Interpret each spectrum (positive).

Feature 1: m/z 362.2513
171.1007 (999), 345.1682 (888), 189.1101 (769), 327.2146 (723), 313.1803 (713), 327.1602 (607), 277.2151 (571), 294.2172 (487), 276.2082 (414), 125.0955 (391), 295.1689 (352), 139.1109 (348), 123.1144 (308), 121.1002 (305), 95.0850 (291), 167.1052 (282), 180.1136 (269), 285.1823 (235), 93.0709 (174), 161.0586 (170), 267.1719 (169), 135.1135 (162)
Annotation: C18H36NO6+; most likely C18H32O6 as [M+NH4]+. No structure assigned. RT = 3.1 min

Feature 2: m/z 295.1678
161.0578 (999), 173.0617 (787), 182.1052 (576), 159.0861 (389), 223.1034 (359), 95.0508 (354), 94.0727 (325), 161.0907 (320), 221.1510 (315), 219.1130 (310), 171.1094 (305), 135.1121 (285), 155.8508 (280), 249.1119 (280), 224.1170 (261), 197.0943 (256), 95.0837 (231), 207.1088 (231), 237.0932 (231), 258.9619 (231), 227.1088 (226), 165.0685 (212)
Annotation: Small ions: 161.0907 C6H13N2O3+, 135.1121 C5H15N2O2+. No formula scored well. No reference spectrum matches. RT = 3.1 min

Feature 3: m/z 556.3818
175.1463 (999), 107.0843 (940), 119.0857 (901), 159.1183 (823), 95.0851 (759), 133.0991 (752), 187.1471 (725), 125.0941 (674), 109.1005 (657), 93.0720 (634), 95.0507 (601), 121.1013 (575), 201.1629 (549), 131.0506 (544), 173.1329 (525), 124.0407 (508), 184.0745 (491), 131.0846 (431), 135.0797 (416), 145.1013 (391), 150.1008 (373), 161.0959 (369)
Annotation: Small ions: 135.0797 C9H11O+, 131.0846 C10H11+, 109.1005 C8H13+, 107.0843 C8H11+, 95.0851 C7H11+. No formula scored well. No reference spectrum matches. RT = 3.2 min

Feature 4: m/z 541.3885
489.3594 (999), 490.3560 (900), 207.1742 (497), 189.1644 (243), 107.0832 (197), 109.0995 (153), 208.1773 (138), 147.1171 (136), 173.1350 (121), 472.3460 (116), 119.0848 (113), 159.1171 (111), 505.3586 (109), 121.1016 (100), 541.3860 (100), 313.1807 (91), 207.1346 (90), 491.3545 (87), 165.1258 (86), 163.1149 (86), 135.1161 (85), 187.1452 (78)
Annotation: Small ions: 135.1161 C10H15+, 119.0848 C9H11+. No formula scored well. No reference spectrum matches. RT = 3.3 min

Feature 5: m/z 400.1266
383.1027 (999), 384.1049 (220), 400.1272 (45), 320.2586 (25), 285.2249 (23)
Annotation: Tentative formulas, best first: C18H23N3NaO4S+ 0.12. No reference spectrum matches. RT = 3.3 min

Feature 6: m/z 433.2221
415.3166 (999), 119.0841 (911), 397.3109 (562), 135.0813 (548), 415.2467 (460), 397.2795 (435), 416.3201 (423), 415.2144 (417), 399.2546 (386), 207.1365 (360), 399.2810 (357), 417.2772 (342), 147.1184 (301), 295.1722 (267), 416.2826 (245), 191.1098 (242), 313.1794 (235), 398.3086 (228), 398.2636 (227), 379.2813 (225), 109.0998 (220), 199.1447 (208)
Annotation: Small ions: 119.0841 C9H11+, 109.0998 C8H13+. No formula scored well. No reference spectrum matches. RT = 3.3 min

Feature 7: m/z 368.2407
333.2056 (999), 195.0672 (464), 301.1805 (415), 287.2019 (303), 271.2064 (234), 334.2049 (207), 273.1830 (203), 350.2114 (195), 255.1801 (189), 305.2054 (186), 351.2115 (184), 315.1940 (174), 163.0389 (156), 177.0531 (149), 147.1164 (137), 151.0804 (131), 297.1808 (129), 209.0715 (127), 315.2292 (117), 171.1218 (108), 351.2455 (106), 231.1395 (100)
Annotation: Composition C20H34NO5+; not identified further. RT = 3.3 min

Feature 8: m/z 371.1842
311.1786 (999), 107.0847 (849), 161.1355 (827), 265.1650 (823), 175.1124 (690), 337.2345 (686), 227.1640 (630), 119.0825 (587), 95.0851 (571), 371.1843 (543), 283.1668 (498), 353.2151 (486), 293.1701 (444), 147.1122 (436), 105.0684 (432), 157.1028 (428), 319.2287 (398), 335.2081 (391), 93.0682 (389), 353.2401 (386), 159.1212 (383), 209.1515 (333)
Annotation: Best ion formula, uncertain: C22H27O5+. Some main peaks are unassigned, so the spectrum may be mixed. RT = 3.3 min

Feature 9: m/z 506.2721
313.1765 (999, C20H25O3+), 295.1674 (659, C20H23O2+), 471.3124 (499), 489.3248 (395), 311.1608 (351, C20H23O3+), 267.1689 (214), 453.3355 (210), 453.2949 (165), 277.1579 (124, C20H21O+), 314.1848 (112, C20H26O3+•), 488.3517 (99), 471.2508 (92), 293.1527 (90), 435.3237 (79), 207.1728 (76, C14H23O+), 296.1693 (75), 472.2732 (68), 329.1725 (67, C20H25O4+), 283.1718 (67), 149.0931 (65), 454.3317 (65), 187.1470 (63, C14H19+)
Annotation: C27H40NO8+; most likely C27H36O8 as [M+NH4]+. No structure assigned. Estimated probability 0.77. RT = 3.4 min.
Chance of each structure for C27H36O8 [M+NH4]+: 0.10 Anthoptilide E, CCC(=O)OC1CCC(C)=CC2OC(=O)C(C)=C2CC2C(C)=CC(OC(C)=O)C(OC(C)=O)C12C; 0.06 CCC(=O)OC1CCC(C)=CC2OC(=O)C(C)=C2C(OC(C)=O)C2C(C)=CCC(OC(C)=O)C12C; 0.84 other

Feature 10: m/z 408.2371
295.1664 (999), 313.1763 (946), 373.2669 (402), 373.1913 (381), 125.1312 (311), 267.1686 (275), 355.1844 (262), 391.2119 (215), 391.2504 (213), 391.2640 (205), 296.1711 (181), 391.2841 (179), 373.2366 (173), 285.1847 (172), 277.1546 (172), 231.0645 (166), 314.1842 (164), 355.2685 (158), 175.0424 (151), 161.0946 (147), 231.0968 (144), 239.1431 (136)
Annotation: Best ion formula, uncertain: C22H34NO6+. RT = 3.4 min

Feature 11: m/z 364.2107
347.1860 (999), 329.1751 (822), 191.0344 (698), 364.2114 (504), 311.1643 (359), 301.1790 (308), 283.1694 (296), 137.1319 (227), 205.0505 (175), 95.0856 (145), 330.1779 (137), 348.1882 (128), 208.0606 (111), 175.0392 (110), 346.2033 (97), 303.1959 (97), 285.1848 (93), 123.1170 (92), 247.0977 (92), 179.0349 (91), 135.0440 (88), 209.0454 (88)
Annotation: Likely metal adduct ion. Estimated probability 0.55. RT = 3.4 min

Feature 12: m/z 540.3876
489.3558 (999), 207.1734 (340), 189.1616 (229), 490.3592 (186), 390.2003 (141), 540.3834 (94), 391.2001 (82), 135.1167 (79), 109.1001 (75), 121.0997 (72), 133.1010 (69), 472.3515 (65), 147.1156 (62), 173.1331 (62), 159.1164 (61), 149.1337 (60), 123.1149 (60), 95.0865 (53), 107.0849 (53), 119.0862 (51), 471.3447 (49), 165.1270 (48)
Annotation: C30H54NO7+; most likely C30H50O7 as [M+NH4]+. No structure assigned. RT = 3.4 min

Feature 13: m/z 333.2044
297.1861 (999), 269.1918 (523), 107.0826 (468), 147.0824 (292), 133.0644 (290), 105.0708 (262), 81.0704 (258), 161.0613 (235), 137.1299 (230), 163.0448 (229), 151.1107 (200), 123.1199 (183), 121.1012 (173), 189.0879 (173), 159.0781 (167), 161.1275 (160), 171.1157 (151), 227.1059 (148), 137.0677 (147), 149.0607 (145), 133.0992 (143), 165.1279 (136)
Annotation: C20H29O4+; most likely C20H28O4 as [M+H]+. No structure assigned. RT = 3.4 min

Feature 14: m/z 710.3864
347.1841 (999), 364.2104 (328), 329.1727 (231), 191.0343 (137), 348.1870 (119), 301.1775 (74, C19H25O3+), 311.1612 (61, C20H23O3+), 137.1311 (57, C10H17+), 303.1959 (36), 283.1712 (34), 209.0426 (33), 285.1862 (33), 95.0838 (33), 365.2156 (31), 205.0502 (30), 151.1462 (28), 193.0478 (28), 330.1782 (24), 247.0962 (23)
Annotation: Best ion formula, uncertain: C41H52N5O6+. Estimated probability 0.56. RT = 3.4 min

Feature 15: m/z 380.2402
345.2036 (999, C21H29O4+), 346.2083 (298), 207.0632 (234, C11H11O4+), 313.1734 (224), 175.0367 (188), 221.0796 (167, C12H13O4+), 317.2084 (154, C20H29O3+), 285.1841 (145, C19H25O2+), 137.1314 (135, C10H17+), 327.1927 (97, C21H27O3+), 363.1870 (96), 363.2043 (96), 295.1661 (76, C20H23O2+), 267.1727 (72, C19H23O+), 347.2114 (70), 125.1329 (63), 95.0842 (59, C7H11+), 349.1579 (56), 189.0539 (53, C11H9O3+), 363.2538 (37), 161.0609 (34), 314.1749 (34)
Annotation: C21H34NO5+; most likely C21H30O5 as [M+NH4]+. No structure assigned. Estimated probability 0.86. RT = 3.4 min.
Chance of each structure for C21H30O5 [M+NH4]+: 0.13 COC(=O)C(C)=C1C(=O)C(O)C2C3(C)CCCC(C)(C)C3CCC23OC13; 0.04 C=C(C(=O)OC)C1=CC2(O)CCC3C(C)(C)CCCC3(C)C2C(O)C1=O; 0.03 COC(=O)C1C2=CC(=O)OC2(O)CC2C1CCC1C(C)(C)CCCC21C (in silico); 0.03 COC(=O)C1c2ccoc2CC2C1C(O)C(O)C1C(C)(C)CCCC21C; 0.77 other

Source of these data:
Organism: Euphorbia abdelkuri
Mass spectrometer: maXis
This injection: setting: botanical garden greenhouse; method: LC-MS/MS reverse phase C18, ESI positive, qTOF maXis II; extract: ethyl acetate then acetonitrile; material: whole plant, pooled specimens
Dataset: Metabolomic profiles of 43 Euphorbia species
